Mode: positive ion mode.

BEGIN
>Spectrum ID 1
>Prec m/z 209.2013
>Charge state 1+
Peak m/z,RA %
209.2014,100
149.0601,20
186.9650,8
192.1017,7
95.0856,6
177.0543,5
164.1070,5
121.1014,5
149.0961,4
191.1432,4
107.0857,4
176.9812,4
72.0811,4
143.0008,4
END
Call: By mass alone: 121.1014 C9H13+, 107.0857 C8H11+, 95.0856 C7H11+, 72.0811 C4H10N+. Formula: undetermined. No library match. RT = 221 s

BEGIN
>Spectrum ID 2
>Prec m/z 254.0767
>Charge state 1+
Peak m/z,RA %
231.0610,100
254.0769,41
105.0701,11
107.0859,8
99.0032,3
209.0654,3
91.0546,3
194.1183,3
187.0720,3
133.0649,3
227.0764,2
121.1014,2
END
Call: Formula: undetermined. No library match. RT = 219 s

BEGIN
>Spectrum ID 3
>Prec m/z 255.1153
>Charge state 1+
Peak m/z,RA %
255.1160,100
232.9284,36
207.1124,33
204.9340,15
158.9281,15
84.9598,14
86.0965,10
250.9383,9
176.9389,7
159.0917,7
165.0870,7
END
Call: Precursor loses CH4S to 207.1124. By mass alone: 86.0965 C5H12N+. Formula: undetermined. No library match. RT = 186 s

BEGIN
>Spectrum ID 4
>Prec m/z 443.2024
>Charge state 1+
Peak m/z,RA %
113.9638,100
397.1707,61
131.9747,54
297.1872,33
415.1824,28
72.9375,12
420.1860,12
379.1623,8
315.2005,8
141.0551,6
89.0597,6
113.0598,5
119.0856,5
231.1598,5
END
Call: By mass alone: 141.0551 C7H9O3+, 119.0856 C9H11+, 113.0598 C6H9O2+, 89.0597 C4H9O2+. Formula: undetermined. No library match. RT = 380 s

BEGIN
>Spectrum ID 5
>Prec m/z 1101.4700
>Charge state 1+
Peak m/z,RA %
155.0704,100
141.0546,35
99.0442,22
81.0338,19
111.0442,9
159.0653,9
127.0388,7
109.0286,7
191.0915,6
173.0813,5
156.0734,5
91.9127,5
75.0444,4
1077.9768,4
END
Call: By mass alone: 155.0704 C8H11O3+, 141.0546 C7H9O3+, 111.0442 C6H7O2+, 109.0286 C6H5O2+, 99.0442 C5H7O2+, 81.0338 C5H5O+. Formula: undetermined. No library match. RT = 283 s

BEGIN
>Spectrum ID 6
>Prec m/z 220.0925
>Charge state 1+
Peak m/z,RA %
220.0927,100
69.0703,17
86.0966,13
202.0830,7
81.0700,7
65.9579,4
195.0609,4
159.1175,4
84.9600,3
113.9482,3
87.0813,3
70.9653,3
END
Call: Precursor loses H2O to 202.0830. Candidate ion formulas, none certain: C7H14N3O5+, score 0.89. Top candidate: [M+H]+ of C7H13N3O5. Under C7H14N3O5+: fragments: 202.0830 C7H12N3O4+, 87.0813 C5H11O+, 86.0966 C5H12N+, 81.0700 C6H9+, 69.0703 C5H9+. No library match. RT = 207 s

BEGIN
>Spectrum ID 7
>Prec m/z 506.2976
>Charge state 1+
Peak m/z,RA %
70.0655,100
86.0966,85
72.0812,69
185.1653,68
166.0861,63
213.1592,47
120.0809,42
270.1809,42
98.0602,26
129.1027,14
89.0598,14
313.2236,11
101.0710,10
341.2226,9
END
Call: Likely formula C25H39N5O6 ([M+H]+, ion C25H40N5O6+). RT = 187 s.
Peak formulas, by exact mass: 341.2226: C21H29N2O2+; 313.2236: C15H29N4O3+; 270.1809: C13H24N3O3+; 213.1592: C11H21N2O2+; 185.1653: C10H21N2O+; 166.0861: C9H12NO2+; 129.1027: C6H13N2O+; 120.0809: C8H10N+; 101.0710: C4H9N2O+; 98.0602: C5H8NO+; 86.0966: C5H12N+; 72.0812: C4H10N+; 70.0655: C4H8N+

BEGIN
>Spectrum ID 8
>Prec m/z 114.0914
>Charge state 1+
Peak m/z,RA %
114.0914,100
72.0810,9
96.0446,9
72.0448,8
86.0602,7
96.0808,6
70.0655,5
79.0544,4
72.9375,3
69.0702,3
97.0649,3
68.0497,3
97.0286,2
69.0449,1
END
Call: Likely formula C6H11NO ([M+H]+, ion C6H12NO+). RT = 704 s.
Ranked candidates for C6H11NO [M+H]+: Caprolactam, OC1=NCCCCC1 28%; 3-iminohexan-2-one, CCCC(=N)C(C)=O 11%; 1-imino-4-methylpentan-2-one, CC(C)CC(=O)C=N 3%; something else 58%
Peak formulas, by exact mass: 114.0914: precursor; 97.0649: C6H9O+ loss of NH3; 96.0808: C6H10N+ loss of H2O; 86.0602: C4H8NO+ loss of C2H4; 79.0544: C6H7+ loss of H2O + NH3; 72.0810: C4H10N+ loss of C2H2O; 72.0448: C3H6NO+ loss of C3H6; 70.0655: C4H8N+ loss of C2H4O; 69.0702: C5H9+ loss of CH3NO; 68.0497: C4H6N+ loss of C2H6O

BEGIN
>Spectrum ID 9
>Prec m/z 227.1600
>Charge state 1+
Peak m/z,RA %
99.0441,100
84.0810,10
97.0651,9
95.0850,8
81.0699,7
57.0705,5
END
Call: Formula: undetermined. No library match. RT = 232 s

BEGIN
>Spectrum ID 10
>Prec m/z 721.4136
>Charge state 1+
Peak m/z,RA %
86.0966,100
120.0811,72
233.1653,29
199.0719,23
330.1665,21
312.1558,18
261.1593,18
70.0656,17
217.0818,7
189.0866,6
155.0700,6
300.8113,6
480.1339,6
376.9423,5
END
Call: Ion formula probably C35H57N6O10+. RT = 242 s.
Peak formulas, by exact mass: 330.1665: C14H24N3O6+; 312.1558: C14H22N3O5+; 261.1593: C15H21N2O2+; 233.1653: C14H21N2O+; 217.0818: C8H13N2O5+; 189.0866: C7H13N2O4+; 155.0700: C8H11O3+; 120.0811: C8H10N+; 86.0966: C5H12N+; 70.0656: C4H8N+

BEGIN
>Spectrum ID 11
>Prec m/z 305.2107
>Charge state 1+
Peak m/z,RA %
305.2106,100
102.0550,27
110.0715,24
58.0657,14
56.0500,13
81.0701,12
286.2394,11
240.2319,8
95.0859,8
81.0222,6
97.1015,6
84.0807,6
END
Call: By mass alone: 102.0550 C4H8NO2+, 97.1015 C7H13+, 95.0859 C7H11+, 84.0807 C5H10N+, 81.0701 C6H9+, 58.0657 C3H8N+, 56.0500 C3H6N+. Formula: undetermined. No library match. RT = 237 s

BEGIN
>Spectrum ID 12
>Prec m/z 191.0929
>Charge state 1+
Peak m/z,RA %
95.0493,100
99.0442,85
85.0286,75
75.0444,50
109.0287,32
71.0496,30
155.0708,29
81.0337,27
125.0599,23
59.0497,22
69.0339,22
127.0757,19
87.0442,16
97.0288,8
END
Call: Precursor loses 2 H2O to 155.0708, C5H8O4 to 59.0497. By mass alone: 127.0757 C7H11O2+, 125.0599 C7H9O2+, 99.0442 C5H7O2+, 87.0442 C4H7O2+, 85.0286 C4H5O2+, 75.0444 C3H7O2+, 71.0496 C4H7O+, 69.0339 C4H5O+, 59.0497 C3H7O+. Formula: undetermined. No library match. RT = 377 s

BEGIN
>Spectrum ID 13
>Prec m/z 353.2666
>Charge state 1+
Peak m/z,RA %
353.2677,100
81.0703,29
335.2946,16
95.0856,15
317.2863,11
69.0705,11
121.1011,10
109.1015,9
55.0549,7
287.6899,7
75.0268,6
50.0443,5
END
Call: By mass alone: 121.1011 C9H13+, 109.1015 C8H13+, 95.0856 C7H11+, 81.0703 C6H9+, 69.0705 C5H9+, 55.0549 C4H7+. Formula: undetermined. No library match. RT = 414 s

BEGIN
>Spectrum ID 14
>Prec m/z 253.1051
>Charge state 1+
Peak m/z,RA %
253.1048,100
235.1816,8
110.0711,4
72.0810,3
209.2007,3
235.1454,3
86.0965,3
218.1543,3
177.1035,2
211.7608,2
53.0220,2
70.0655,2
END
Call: By mass alone: 110.0711 C5H8N3+, 86.0965 C5H12N+, 72.0810 C4H10N+, 70.0655 C4H8N+. Formula: undetermined. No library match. RT = 184 s

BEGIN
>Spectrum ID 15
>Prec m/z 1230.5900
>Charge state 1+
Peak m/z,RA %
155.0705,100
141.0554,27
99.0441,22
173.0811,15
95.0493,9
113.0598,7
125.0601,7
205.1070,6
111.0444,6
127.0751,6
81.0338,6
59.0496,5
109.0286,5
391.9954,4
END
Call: Ion formula probably C59H92NO26+. RT = 370 s.
Peak formulas, by exact mass: 391.9954: C8H10NO17+; 205.1070: C9H17O5+; 173.0811: C8H13O4+; 155.0705: C8H11O3+; 141.0554: C7H9O3+; 127.0751: C7H11O2+; 125.0601: C7H9O2+; 113.0598: C6H9O2+; 111.0444: C6H7O2+; 109.0286: C6H5O2+; 99.0441: C5H7O2+; 95.0493: C6H7O+; 81.0338: C5H5O+; 59.0496: C3H7O+

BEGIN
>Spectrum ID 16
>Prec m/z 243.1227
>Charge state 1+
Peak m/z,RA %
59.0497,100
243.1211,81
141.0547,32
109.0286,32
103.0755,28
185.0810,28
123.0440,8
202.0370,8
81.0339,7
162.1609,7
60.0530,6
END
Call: Candidate ion formulas, none certain: C12H19O5+, score 0.89. Top candidate: [M+H]+ of C12H18O5. Under C12H19O5+: assigned ions: 185.0810 C9H13O4+, 141.0547 C7H9O3+, 123.0440 C7H7O2+, 109.0286 C6H5O2+, 103.0755 C5H11O2+, 81.0339 C5H5O+, 59.0497 C3H7O+. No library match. RT = 257 s

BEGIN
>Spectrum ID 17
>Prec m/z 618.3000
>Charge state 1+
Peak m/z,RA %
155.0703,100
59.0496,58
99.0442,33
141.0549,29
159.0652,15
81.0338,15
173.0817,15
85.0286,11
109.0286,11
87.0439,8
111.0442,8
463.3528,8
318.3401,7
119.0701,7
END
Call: By mass alone: 155.0703 C8H11O3+, 141.0549 C7H9O3+, 119.0701 C5H11O3+, 111.0442 C6H7O2+, 109.0286 C6H5O2+, 99.0442 C5H7O2+, 87.0439 C4H7O2+, 85.0286 C4H5O2+, 81.0338 C5H5O+, 59.0496 C3H7O+. Formula: undetermined. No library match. RT = 318 s

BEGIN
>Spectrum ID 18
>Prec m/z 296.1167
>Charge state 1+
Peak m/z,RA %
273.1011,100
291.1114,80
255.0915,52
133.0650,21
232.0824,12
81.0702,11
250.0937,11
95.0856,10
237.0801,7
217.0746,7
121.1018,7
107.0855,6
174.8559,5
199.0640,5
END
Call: By mass alone: 121.1018 C9H13+, 107.0855 C8H11+, 95.0856 C7H11+, 81.0702 C6H9+. Formula: undetermined. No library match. RT = 249 s

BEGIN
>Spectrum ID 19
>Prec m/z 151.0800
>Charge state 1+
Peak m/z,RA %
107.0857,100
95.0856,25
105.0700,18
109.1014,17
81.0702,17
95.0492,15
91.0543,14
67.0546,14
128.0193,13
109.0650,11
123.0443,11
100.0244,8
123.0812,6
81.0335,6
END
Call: Formula: undetermined. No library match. RT = 273 s

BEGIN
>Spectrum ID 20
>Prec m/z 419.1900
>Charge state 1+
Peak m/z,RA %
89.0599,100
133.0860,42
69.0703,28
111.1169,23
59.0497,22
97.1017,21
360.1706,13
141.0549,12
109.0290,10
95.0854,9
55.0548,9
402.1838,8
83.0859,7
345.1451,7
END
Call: By mass alone: 141.0549 C7H9O3+, 133.0860 C6H13O3+, 111.1169 C8H15+, 109.0290 C6H5O2+, 97.1017 C7H13+, 95.0854 C7H11+, 89.0599 C4H9O2+, 83.0859 C6H11+, 69.0703 C5H9+, 59.0497 C3H7O+, 55.0548 C4H7+. Candidate ion formulas, none certain: C19H31O10+, score 0.48; C17H32NaO10+, score 0.08. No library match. RT = 320 s

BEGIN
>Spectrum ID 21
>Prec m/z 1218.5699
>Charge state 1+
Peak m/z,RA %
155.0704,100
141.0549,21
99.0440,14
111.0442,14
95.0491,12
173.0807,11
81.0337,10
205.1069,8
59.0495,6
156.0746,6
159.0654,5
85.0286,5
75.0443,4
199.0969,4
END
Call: By mass alone: 155.0704 C8H11O3+, 141.0549 C7H9O3+, 111.0442 C6H7O2+, 99.0440 C5H7O2+, 95.0491 C6H7O+, 81.0337 C5H5O+, 59.0495 C3H7O+. Formula: undetermined. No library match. RT = 302 s

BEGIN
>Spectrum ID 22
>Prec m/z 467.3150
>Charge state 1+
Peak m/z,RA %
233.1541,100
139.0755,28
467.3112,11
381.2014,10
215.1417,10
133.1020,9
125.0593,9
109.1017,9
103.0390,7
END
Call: Ion formula probably C30H43O4+. RT = 391 s.
Peak formulas, by exact mass: 467.3112: precursor; 233.1541: C15H21O2+; 139.0755: C8H11O2+; 133.1020: C10H13+; 125.0593: C7H9O2+; 109.1017: C8H13+; 103.0390: C4H7O3+

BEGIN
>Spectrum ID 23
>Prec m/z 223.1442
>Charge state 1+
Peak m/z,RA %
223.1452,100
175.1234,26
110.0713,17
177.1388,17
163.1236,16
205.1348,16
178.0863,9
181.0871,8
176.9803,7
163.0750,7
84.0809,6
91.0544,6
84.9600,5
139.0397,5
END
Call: Ion formula probably C12H19N2O2+. RT = 191 s.
Peak formulas, by exact mass: 223.1452: precursor; 178.0863: C10H12NO2+ loss of C2H7N; 177.1388: C11H17N2+ loss of CH2O2; 175.1234: C11H15N2+ loss of CH4O2; 163.1236: C10H15N2+ loss of C2H4O2; 163.0750: C10H11O2+ loss of C2H8N2; 91.0544: C7H7+; 84.0809: C5H10N+

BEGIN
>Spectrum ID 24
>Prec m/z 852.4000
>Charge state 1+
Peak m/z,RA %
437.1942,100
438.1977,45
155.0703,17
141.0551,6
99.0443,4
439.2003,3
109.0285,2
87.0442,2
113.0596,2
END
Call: Ion formula probably C48H60NaO12+. The selected precursor is its M+1 isotope peak. RT = 332 s

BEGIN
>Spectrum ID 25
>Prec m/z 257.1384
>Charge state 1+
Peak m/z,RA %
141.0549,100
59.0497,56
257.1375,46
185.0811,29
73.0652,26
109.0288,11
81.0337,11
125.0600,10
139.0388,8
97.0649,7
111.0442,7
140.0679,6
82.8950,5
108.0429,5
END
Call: Candidate ion formulas, none certain: C13H21O5+, score 0.88. Top candidate: [M+H]+ of C13H20O5. Under C13H21O5+: assigned ions: 185.0811 C9H13O4+, 141.0549 C7H9O3+, 139.0388 C7H7O3+, 125.0600 C7H9O2+, 111.0442 C6H7O2+, 109.0288 C6H5O2+, 97.0649 C6H9O+, 81.0337 C5H5O+, 73.0652 C4H9O+, 59.0497 C3H7O+. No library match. RT = 406 s

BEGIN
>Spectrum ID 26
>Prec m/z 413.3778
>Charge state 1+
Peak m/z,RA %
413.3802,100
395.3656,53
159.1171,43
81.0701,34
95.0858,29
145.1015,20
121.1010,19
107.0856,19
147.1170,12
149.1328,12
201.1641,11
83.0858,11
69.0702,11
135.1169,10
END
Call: Ion formula C29H49O+; adduct and structure open. RT = 512 s.
Peak formulas, by exact mass: 413.3802: precursor; 201.1641: C15H21+; 159.1171: C12H15+; 149.1328: C11H17+; 147.1170: C11H15+; 145.1015: C11H13+; 135.1169: C10H15+; 121.1010: C9H13+; 107.0856: C8H11+; 95.0858: C7H11+; 83.0858: C6H11+; 81.0701: C6H9+; 69.0702: C5H9+

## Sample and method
Organism: Homo sapiens
Instrument: Q Exactive
Extract: 80% methanol
Material: saliva
Time: 10:00 h
Data set: SEED - Saliva Dataset
